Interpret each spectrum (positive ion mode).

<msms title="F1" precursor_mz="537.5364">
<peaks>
  <p mz="535.4005" int="2"/>
  <p mz="495.4713" int="2"/>
  <p mz="491.4461" int="3"/>
  <p mz="310.3092" int="7" label="C20H40NO+"/>
  <p mz="300.3082" int="3"/>
  <p mz="299.3046" int="8" label="C18H39N2O+"/>
  <p mz="283.2829" int="16"/>
  <p mz="282.2808" int="100" label="C18H36NO+"/>
  <p mz="281.2964" int="16" label="C18H37N2+"/>
  <p mz="254.2448" int="5"/>
  <p mz="217.1935" int="3"/>
  <p mz="197.1006" int="2"/>
  <p mz="189.0124" int="2"/>
  <p mz="98.9854" int="3"/>
</peaks>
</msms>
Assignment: [M+H]+ of C34H68N2O2; a weak lead is N-[2-(hexadecanoylamino)ethyl]hexadecanamide, CCCCCCCCCCCCCCCC(=O)NCCNC(=O)CCCCCCCCCCCCCCC or something close to it. Class: Fatty Acyls. Eluted at 10.4 min.
Possible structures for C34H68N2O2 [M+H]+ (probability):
  N-[2-(hexadecanoylamino)ethyl]hexadecanamide, CCCCCCCCCCCCCCCC(=O)NCCNC(=O)CCCCCCCCCCCCCCC: 0.64
  not listed: 0.36

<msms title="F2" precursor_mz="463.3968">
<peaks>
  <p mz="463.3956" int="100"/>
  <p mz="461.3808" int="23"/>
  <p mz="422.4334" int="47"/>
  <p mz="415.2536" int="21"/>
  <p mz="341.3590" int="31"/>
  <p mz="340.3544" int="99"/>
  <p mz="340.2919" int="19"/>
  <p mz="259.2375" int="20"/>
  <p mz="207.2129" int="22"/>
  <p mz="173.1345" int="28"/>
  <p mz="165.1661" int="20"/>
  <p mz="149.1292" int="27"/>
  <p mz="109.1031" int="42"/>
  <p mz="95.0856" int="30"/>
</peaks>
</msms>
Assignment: Small ions: 95.0856 C7H11+. Eluted at 9.9 min.

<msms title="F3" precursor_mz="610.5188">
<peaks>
  <p mz="538.4905" int="4"/>
  <p mz="326.3030" int="6" label="C20H40NO2+"/>
  <p mz="311.3148" int="28"/>
  <p mz="311.2267" int="3"/>
  <p mz="310.3099" int="100" label="C20H40NO+"/>
  <p mz="308.2943" int="18" label="C20H38NO+"/>
  <p mz="301.2147" int="9" label="C20H29O2+"/>
  <p mz="247.2032" int="7"/>
  <p mz="173.1356" int="6"/>
  <p mz="170.1522" int="6"/>
  <p mz="141.1109" int="4"/>
  <p mz="122.1053" int="4"/>
  <p mz="97.0141" int="4"/>
  <p mz="95.0869" int="4"/>
</peaks>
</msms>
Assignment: A weak lead: Cer 40:6;O3, C40H69NO4, [M+H-H2O]+. A better scan would help confirm this. Eluted at 10.1 min.

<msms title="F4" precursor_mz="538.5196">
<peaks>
  <p mz="536.5216" int="4"/>
  <p mz="318.7972" int="6"/>
  <p mz="312.3106" int="5"/>
  <p mz="311.3181" int="28"/>
  <p mz="310.3102" int="100" label="C20H40NO+"/>
  <p mz="283.2790" int="7"/>
  <p mz="282.2789" int="59" label="C18H36NO+"/>
  <p mz="258.0439" int="4"/>
  <p mz="240.2361" int="4"/>
  <p mz="190.9959" int="4"/>
  <p mz="189.0737" int="5"/>
  <p mz="140.1177" int="5"/>
  <p mz="128.1088" int="4"/>
  <p mz="97.1026" int="4"/>
</peaks>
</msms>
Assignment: A weak lead: Cer 34:1;O2, C34H67NO3, [M+H]+. A better scan would help confirm this. Eluted at 10.8 min.

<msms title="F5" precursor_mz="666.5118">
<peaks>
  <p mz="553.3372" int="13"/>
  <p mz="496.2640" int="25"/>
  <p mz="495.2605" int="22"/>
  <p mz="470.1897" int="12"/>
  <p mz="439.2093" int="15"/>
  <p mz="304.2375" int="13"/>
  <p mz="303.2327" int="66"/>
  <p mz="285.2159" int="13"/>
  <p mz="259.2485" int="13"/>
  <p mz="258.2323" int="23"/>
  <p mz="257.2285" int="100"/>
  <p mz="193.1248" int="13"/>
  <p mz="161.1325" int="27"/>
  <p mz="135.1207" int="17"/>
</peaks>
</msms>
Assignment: Small ions: 161.1325 C12H17+. Eluted at 10.3 min.

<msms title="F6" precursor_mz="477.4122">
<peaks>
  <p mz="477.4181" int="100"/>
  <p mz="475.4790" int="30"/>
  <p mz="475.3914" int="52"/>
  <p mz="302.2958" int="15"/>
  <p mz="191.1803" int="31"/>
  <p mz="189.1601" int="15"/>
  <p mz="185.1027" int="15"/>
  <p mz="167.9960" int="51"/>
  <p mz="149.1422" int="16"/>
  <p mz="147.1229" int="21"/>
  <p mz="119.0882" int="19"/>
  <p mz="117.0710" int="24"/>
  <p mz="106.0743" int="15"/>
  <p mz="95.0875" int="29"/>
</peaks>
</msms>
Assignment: Small ions: 147.1229 C5H15N4O+, 117.0710 C9H9+. Eluted at 10.0 min.

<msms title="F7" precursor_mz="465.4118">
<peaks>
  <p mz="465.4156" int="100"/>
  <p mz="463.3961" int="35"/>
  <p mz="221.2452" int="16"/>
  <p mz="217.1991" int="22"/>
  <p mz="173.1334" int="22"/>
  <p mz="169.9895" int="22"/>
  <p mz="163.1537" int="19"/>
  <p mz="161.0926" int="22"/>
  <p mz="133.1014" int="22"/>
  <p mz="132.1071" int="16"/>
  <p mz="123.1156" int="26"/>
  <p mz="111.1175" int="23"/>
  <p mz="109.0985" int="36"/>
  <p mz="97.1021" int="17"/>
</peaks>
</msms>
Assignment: Small ions: 173.1334 C13H17+, 133.1014 C10H13+, 111.1175 C8H15+, 97.1021 C7H13+. Eluted at 10.0 min.

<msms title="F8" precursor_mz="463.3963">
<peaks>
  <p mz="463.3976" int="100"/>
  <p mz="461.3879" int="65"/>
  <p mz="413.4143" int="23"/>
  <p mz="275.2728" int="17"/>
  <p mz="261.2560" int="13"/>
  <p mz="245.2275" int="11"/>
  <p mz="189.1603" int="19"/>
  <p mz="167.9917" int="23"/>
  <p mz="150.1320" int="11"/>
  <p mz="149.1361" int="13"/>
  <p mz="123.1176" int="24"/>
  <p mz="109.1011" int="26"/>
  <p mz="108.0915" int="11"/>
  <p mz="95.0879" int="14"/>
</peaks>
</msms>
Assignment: Small ions: 123.1176 C9H15+, 109.1011 C8H13+. Eluted at 9.8 min.

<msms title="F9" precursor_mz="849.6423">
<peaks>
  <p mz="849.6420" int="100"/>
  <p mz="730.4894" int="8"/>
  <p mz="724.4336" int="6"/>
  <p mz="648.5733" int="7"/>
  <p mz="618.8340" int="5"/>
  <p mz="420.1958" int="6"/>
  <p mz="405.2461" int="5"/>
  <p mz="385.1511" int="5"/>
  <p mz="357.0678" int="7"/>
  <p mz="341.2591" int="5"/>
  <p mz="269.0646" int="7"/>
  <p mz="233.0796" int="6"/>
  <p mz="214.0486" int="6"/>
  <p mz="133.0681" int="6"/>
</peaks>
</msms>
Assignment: Ion formula probably C48H90NaO10+. Another ion of the same compound would help confirm this. Eluted at 10.7 min.

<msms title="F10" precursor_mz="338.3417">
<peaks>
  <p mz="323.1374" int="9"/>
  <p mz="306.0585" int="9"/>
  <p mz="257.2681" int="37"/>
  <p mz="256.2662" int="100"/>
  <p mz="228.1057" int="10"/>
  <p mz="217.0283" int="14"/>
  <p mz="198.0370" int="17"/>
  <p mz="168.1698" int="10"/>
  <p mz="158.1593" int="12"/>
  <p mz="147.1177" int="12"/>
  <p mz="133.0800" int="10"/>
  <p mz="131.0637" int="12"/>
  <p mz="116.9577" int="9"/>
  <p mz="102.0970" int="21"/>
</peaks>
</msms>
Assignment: Ion formula C22H44NO+; adduct and structure open. A better scan would help confirm this. Much of the strong signal is not assigned to this ion. Eluted at 10.0 min.

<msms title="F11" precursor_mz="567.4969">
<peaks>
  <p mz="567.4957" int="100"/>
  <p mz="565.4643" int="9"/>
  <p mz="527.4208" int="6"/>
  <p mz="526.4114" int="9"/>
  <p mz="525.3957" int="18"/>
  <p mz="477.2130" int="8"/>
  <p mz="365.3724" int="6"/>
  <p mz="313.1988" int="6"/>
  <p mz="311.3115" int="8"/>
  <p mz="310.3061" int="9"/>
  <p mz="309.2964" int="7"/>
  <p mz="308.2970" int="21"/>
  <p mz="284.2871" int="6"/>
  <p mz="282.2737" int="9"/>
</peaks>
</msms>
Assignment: Ion formula probably C35H67O5+. The call may need more than this one scan. Eluted at 10.5 min.

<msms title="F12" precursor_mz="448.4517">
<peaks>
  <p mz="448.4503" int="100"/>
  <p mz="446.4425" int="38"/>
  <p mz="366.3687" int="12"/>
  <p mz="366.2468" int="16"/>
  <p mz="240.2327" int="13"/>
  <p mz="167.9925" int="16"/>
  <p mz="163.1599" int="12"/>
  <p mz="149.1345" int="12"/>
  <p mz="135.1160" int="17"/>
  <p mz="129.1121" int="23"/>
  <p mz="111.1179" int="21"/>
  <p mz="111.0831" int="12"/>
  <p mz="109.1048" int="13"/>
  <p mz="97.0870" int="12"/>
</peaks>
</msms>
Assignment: Small ions: 129.1121 C5H13N4+, 111.1179 C8H15+. Eluted at 10.0 min.

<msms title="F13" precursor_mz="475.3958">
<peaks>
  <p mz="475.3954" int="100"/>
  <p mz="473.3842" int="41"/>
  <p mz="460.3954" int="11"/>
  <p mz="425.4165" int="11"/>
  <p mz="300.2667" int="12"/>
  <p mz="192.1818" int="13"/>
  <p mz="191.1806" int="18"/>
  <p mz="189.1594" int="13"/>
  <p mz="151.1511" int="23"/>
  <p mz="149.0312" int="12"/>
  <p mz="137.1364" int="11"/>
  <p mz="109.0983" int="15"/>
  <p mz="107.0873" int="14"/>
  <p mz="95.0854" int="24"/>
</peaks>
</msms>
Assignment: Small ions: 95.0854 C7H11+. Eluted at 9.8 min.

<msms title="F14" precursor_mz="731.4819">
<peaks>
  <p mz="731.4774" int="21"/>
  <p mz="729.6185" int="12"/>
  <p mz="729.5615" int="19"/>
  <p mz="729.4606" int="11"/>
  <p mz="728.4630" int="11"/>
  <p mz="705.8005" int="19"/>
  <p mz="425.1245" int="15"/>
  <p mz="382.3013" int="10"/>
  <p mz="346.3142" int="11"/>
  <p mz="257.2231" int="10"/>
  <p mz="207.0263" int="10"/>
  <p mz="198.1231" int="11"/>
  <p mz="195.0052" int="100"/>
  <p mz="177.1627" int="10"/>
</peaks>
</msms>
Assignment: Ion formula probably C37H73NaO10P+. Eluted at 10.8 min.

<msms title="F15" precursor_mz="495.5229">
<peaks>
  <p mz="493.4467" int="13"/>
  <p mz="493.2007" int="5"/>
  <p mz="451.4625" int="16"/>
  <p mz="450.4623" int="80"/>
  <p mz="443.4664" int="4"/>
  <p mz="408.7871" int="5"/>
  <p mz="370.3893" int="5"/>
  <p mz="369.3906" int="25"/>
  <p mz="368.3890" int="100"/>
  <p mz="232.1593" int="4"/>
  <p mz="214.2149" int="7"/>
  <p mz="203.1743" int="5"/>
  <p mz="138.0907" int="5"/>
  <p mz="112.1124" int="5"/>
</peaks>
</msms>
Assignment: Precursor loses C2H7N to 450.4623. Small ions: 112.1124 C7H14N+. Eluted at 10.6 min.

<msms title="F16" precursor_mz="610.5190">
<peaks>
  <p mz="401.2803" int="3"/>
  <p mz="355.0698" int="4"/>
  <p mz="311.3164" int="22"/>
  <p mz="311.2740" int="3"/>
  <p mz="310.3114" int="100" label="C20H40NO+"/>
  <p mz="309.2202" int="3"/>
  <p mz="308.2919" int="7" label="C20H38NO+"/>
  <p mz="267.0012" int="4"/>
  <p mz="239.0975" int="4"/>
  <p mz="226.2171" int="3"/>
  <p mz="185.1313" int="7" label="C14H17+"/>
  <p mz="173.1293" int="3"/>
  <p mz="159.1172" int="3"/>
  <p mz="142.1220" int="5" label="C8H16NO+"/>
</peaks>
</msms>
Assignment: Likely the lipid Cer 40:6;O3 (C40H69NO4, [M+H-H2O]+). Eluted at 10.2 min.

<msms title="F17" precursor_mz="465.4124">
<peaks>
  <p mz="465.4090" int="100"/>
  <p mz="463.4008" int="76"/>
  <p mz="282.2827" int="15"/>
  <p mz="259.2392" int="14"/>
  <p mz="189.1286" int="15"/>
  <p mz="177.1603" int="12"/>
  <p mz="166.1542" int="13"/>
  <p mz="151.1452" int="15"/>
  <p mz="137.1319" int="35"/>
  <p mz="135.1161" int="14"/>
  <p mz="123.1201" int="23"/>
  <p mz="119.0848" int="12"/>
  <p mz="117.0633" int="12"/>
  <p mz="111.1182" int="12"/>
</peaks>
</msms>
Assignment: Unassigned. Eluted at 10.0 min.

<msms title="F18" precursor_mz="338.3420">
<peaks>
  <p mz="338.3468" int="24"/>
  <p mz="336.0516" int="11"/>
  <p mz="310.1777" int="9"/>
  <p mz="302.2432" int="9"/>
  <p mz="258.2716" int="15"/>
  <p mz="257.1548" int="7"/>
  <p mz="256.2638" int="100" label="C16H34NO+ (loss of C6H10)"/>
  <p mz="238.1731" int="8"/>
  <p mz="224.1333" int="19"/>
  <p mz="217.0040" int="8"/>
  <p mz="173.1199" int="8"/>
  <p mz="150.1005" int="9"/>
  <p mz="146.1046" int="11"/>
  <p mz="125.0840" int="8"/>
</peaks>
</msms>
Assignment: [M+H]+ of C22H43NO; a weak lead is N-cyclohexylhexadecanamide, CCCCCCCCCCCCCCCC(=O)NC1CCCCC1 or something close to it. A better scan would help confirm this. Eluted at 10.1 min.
Possible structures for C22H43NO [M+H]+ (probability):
  N-cyclohexylhexadecanamide, CCCCCCCCCCCCCCCC(=O)NC1CCCCC1: 0.70
  not listed: 0.30

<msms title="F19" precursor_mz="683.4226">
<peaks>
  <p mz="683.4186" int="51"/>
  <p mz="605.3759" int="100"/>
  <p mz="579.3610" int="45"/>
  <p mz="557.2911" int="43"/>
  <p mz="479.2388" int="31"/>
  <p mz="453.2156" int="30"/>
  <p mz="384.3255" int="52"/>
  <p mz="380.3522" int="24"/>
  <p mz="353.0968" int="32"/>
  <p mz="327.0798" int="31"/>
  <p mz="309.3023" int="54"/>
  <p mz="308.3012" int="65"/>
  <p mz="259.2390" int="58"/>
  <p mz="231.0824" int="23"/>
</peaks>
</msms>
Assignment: Precursor loses C6H6 to 605.3759. Eluted at 10.3 min.

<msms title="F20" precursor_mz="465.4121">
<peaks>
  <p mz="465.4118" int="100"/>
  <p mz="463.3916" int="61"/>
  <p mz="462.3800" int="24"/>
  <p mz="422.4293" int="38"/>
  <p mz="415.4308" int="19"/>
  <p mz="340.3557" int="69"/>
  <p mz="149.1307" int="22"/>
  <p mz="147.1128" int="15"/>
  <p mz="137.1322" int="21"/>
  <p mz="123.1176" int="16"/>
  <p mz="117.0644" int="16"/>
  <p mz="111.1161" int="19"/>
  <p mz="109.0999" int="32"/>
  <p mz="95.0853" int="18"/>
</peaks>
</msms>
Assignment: Small ions: 137.1322 C10H17+, 123.1176 C9H15+, 117.0644 C4H9N2O2+, 111.1161 C8H15+, 95.0853 C7H11+. Eluted at 9.9 min.

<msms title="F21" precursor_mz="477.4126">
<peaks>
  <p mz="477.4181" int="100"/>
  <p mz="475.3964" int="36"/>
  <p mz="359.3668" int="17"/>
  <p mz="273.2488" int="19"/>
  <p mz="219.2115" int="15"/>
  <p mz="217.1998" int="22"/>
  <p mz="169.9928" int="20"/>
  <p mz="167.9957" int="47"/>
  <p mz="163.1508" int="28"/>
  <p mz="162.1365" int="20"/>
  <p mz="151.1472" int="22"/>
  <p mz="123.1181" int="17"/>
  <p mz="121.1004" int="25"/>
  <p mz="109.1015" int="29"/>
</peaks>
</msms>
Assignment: Small ions: 123.1181 C9H15+, 109.1015 C8H13+. Eluted at 10.0 min.

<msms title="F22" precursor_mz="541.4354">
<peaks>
  <p mz="541.4327" int="100" label="precursor"/>
  <p mz="539.4496" int="6"/>
  <p mz="539.3275" int="7"/>
  <p mz="459.9555" int="6"/>
  <p mz="422.3479" int="7"/>
  <p mz="402.2778" int="23"/>
  <p mz="402.2326" int="6"/>
  <p mz="401.2785" int="66" label="C20H43NaO4P+ (loss of C10H20)"/>
  <p mz="377.3181" int="8" label="C21H46O3P+ (loss of C9H17NaO)"/>
  <p mz="374.3482" int="6"/>
  <p mz="261.1213" int="20" label="C10H23NaO4P+"/>
  <p mz="214.9874" int="6"/>
  <p mz="187.1086" int="6"/>
  <p mz="165.0971" int="6"/>
</peaks>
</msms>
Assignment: Ion formula probably C30H63NaO4P+. Another ion of the same compound would help confirm this. Eluted at 10.2 min.

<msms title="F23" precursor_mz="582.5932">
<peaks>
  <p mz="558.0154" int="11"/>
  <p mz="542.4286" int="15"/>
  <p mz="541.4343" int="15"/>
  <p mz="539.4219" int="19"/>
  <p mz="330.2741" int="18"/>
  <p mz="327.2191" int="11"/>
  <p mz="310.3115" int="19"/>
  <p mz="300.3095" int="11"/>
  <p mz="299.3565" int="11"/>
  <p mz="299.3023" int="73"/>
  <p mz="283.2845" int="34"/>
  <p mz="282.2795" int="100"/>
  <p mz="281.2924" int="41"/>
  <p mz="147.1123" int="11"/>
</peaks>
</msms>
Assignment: Ion formula probably C36H76N3O2+. A better scan would help confirm this. Eluted at 10.5 min.

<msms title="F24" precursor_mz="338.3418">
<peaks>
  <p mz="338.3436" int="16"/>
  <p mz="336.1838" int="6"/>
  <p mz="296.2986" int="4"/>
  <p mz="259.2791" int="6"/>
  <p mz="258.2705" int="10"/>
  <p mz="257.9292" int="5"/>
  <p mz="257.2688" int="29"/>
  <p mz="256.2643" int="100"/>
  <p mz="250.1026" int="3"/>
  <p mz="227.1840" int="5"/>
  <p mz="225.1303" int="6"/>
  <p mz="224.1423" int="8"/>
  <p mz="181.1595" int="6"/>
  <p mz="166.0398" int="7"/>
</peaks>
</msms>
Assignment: Formula candidates: C22H44NO+, score 0.50. If right, neutral C22H43NO, [M+H]+. If C22H44NO+: assigned ions: 256.2643 C16H34NO+, 181.1595 C12H21O+. Eluted at 10.1 min.

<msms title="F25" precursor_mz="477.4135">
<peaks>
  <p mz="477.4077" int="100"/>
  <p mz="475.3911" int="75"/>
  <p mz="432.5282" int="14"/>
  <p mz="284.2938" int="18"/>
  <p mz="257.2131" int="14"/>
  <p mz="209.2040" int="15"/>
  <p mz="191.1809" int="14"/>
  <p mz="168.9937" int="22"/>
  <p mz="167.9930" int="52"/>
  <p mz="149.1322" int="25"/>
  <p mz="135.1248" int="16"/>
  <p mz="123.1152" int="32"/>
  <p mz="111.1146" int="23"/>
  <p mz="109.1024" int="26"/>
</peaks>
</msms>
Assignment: Small ions: 149.1322 C11H17+, 109.1024 C8H13+. Eluted at 9.9 min.

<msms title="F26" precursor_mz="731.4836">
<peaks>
  <p mz="731.4797" int="12" label="precursor"/>
  <p mz="729.6065" int="17"/>
  <p mz="729.5482" int="13"/>
  <p mz="728.4860" int="12"/>
  <p mz="727.6339" int="10"/>
  <p mz="705.8210" int="10"/>
  <p mz="646.2672" int="10"/>
  <p mz="593.3792" int="11"/>
  <p mz="538.5016" int="13"/>
  <p mz="537.4775" int="25"/>
  <p mz="389.3678" int="10"/>
  <p mz="195.0038" int="100"/>
  <p mz="190.1370" int="10"/>
  <p mz="164.9919" int="9" label="C2H7NaO5P+"/>
</peaks>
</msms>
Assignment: Ion formula probably C37H73NaO10P+. Eluted at 10.9 min.

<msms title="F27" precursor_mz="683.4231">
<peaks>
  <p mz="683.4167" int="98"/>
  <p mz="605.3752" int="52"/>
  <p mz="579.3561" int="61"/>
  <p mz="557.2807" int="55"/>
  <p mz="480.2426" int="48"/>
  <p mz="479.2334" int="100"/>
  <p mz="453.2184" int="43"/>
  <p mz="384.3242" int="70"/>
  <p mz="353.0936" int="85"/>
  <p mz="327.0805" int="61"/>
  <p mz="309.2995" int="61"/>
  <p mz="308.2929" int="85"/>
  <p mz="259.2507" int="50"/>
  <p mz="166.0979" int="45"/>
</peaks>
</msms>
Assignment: Precursor loses C6H6 to 605.3752. Eluted at 10.2 min.

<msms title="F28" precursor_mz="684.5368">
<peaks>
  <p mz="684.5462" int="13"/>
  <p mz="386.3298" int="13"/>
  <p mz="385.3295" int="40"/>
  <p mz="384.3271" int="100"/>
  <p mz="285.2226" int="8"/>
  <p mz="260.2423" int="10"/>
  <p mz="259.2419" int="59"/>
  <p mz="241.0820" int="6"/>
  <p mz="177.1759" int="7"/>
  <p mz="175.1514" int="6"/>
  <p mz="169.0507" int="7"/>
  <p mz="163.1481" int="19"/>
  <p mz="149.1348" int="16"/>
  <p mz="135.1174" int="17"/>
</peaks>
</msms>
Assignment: Small ions: 163.1481 C12H19+, 135.1174 C10H15+. Eluted at 10.0 min.

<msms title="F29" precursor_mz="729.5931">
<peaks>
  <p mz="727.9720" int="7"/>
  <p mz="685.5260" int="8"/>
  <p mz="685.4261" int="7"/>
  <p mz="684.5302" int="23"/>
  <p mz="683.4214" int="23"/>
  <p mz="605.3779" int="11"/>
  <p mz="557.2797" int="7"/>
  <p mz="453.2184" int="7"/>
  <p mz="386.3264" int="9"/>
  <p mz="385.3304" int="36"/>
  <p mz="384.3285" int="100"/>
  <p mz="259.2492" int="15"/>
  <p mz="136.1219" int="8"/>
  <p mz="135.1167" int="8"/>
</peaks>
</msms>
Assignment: Small ions: 135.1167 C10H15+. Eluted at 10.2 min.

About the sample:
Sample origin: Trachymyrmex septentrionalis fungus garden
Acquired on: maXis
Study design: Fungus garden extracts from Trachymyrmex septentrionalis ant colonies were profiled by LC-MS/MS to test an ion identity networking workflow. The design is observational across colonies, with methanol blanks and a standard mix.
Method: reverse phase C18, ESI positive, maXis Q-TOF
Extract: dichloromethane-methanol 2:1
Latitude and longitude as deposited: 35.88 N, 78.76 W
Material: fungus garden
Dataset: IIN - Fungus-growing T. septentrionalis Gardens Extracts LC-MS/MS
